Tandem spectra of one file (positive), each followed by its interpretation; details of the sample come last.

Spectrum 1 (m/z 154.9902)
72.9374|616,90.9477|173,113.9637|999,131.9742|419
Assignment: Reads as inorganic or metal-containing ion. RT = 8.9 min

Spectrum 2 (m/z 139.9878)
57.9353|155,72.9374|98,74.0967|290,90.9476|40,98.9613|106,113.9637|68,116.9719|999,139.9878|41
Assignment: Reads as nickel adduct ion (NiC4H6N2+). RT = 8.9 min

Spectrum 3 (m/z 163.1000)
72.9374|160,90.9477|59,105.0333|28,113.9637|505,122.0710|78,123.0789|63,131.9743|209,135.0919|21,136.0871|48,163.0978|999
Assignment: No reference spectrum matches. No formula scored well. RT = 8.9 min

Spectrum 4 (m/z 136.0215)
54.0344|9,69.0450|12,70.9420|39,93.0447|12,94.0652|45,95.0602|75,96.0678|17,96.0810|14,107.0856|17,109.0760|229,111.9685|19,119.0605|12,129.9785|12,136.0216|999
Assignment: Ion formula probably C7H6NS+. RT = 8.9 min

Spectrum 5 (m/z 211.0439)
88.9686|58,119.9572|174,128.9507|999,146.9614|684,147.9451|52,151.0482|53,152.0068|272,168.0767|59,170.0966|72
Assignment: Reads as inorganic or metal-containing ion. RT = 8.9 min

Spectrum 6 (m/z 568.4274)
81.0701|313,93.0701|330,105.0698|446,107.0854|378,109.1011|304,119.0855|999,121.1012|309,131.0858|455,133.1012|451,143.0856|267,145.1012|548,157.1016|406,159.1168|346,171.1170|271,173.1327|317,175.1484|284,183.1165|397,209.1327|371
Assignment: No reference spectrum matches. Candidate ion formulas, none certain: C36H59NO2P+, score 0.18. Small ions: 145.1012 C11H13+, 133.1012 C10H13+, 131.0858 C10H11+, 119.0855 C9H11+, 105.0698 C8H9+. RT = 9.0 min

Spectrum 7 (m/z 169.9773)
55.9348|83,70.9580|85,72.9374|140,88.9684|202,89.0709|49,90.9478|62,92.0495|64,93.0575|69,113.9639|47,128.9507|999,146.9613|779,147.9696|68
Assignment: Reads as inorganic or metal-containing ion. RT = 9.0 min

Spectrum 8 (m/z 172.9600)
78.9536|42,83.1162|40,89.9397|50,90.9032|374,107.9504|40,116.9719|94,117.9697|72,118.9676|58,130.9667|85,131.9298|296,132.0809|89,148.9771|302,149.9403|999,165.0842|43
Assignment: Reads as inorganic or metal-containing ion. RT = 9.0 min

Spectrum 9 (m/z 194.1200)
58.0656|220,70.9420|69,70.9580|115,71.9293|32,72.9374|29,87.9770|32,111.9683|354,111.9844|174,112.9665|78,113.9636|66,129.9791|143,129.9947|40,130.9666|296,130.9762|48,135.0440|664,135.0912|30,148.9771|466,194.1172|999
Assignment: Fragment formulas: 135.0440 C8H7O2+, 58.0656 C3H8N+. Likely formula C11H15NO2 ([M+H]+, ion C11H16NO2+). RT = 9.0 min

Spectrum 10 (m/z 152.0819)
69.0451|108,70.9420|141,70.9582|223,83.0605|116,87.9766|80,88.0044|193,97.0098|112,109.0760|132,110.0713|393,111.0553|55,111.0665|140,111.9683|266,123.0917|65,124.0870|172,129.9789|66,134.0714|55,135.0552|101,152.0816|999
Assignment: Ion formula probably C7H10N3O+. RT = 9.0 min

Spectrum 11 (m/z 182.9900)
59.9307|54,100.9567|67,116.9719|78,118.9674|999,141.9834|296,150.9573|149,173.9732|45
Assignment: Reads as inorganic or metal-containing ion. RT = 9.0 min

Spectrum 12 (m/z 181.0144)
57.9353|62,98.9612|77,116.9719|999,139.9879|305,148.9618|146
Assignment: Reads as inorganic or metal-containing ion. RT = 9.1 min

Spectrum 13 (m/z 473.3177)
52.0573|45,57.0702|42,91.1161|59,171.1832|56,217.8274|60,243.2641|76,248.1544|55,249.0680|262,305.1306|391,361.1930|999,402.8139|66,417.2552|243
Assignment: Peaks explained: 361.1930 C21H30O3P+, 305.1306 C17H22O3P+, 249.0680 C13H14O3P+. Likely formula C29H45O3P ([M+H]+, ion C29H46O3P+). Class: Benzene and substituted derivatives. RT = 9.1 min.
Possible structures for C29H45O3P [M+H]+ (probability): CC(C)(C)c1ccc(OP(C)(=O)Oc2ccc(C(C)(C)C)cc2C(C)(C)C)c(C(C)(C)C)c1: 0.25; bis(2,4-ditert-butylphenyl) methyl phosphite, COP(Oc1ccc(C(C)(C)C)cc1C(C)(C)C)Oc1ccc(C(C)(C)C)cc1C(C)(C)C: 0.14; Cc1cc(C(C)(C)C)c(OP(O)Oc2ccc(C(C)(C)C)cc2C(C)(C)C)c(C(C)(C)C)c1: 0.11; not listed: 0.50

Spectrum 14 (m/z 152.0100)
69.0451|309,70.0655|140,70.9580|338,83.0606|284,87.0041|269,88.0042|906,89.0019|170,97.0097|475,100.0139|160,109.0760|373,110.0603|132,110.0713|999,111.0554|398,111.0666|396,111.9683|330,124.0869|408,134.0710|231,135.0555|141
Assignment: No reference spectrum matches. No formula scored well. RT = 9.1 min

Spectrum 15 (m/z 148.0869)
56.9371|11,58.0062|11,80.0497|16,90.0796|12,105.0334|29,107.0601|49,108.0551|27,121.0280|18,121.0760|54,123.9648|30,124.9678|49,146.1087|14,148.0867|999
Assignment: Assigned ions: 121.0760 C7H9N2+, 108.0551 C5H6N3+, 107.0601 C6H7N2+, 80.0497 C5H6N+. The ion is C8H10N3+. RT = 9.2 min

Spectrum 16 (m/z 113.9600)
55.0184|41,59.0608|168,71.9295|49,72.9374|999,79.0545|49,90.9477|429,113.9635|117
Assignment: Reads as inorganic or metal-containing ion. RT = 9.2 min

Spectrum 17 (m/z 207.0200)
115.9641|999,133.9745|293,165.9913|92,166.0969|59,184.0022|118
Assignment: Reads as inorganic or metal-containing ion. This scan alone may not settle the call. RT = 9.2 min

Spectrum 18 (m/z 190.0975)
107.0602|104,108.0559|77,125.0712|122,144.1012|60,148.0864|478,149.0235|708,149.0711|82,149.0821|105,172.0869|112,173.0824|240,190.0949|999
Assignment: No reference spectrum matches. No formula scored well. Mass differences fit H2O to 172.0869, C2H2O to 148.0864. Small ions: 172.0869 C10H10N3+, 149.0821 C7H9N4+, 148.0864 C8H10N3+, 108.0559 C5H6N3+, 107.0602 C6H7N2+. RT = 9.2 min

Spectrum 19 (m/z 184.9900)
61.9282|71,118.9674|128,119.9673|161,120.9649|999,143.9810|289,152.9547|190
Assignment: Reads as inorganic or metal-containing ion. RT = 9.2 min

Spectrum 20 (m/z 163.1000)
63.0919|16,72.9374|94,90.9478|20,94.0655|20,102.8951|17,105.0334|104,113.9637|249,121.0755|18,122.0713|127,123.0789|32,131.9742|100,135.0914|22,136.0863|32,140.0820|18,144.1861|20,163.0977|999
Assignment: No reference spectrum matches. No formula scored well. Small ions: 94.0655 C6H8N+. RT = 9.3 min

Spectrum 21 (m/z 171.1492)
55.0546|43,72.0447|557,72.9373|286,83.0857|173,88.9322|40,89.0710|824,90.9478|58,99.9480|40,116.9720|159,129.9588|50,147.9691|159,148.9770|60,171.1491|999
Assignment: Assigned ions: 89.0710 C3H9N2O+, 83.0857 C6H11+, 72.0447 C3H6NO+, 55.0546 C4H7+. [M+H]+ of C9H18N2O; best candidate, uncertain: 3-Cyclohexyl-1,1-dimethylurea, CN(C)C(=O)NC1CCCCC1. RT = 9.3 min.
Possible structures for C9H18N2O [M+H]+ (probability): 3-Cyclohexyl-1,1-dimethylurea, CN(C)C(=O)NC1CCCCC1: 0.59; not listed: 0.41

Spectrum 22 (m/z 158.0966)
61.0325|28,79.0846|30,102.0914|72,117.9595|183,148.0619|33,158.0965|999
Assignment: Reads as inorganic or metal-containing ion. This scan alone may not settle the call. RT = 9.4 min

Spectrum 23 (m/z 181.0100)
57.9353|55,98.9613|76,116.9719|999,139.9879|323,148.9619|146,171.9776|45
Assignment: Reads as inorganic or metal-containing ion. RT = 9.4 min

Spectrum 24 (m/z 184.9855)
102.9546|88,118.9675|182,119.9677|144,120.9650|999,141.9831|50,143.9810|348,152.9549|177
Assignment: Reads as inorganic or metal-containing ion. RT = 9.4 min

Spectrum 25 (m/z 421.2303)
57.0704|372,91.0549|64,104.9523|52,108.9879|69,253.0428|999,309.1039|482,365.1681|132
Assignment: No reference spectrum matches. No formula scored well. Mass differences fit C4H8 to 365.1681. Small ions: 57.0704 C4H9+. RT = 9.4 min

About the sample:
Organism or sample type: Rattus
Instrument: Q Exactive
Preparation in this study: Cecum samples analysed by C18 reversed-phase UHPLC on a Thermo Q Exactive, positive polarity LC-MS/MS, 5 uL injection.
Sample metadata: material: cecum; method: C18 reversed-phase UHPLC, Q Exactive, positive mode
Data set: SEED - Rat Cecum
Tags: SEED, CMI, rat, cecum
Repository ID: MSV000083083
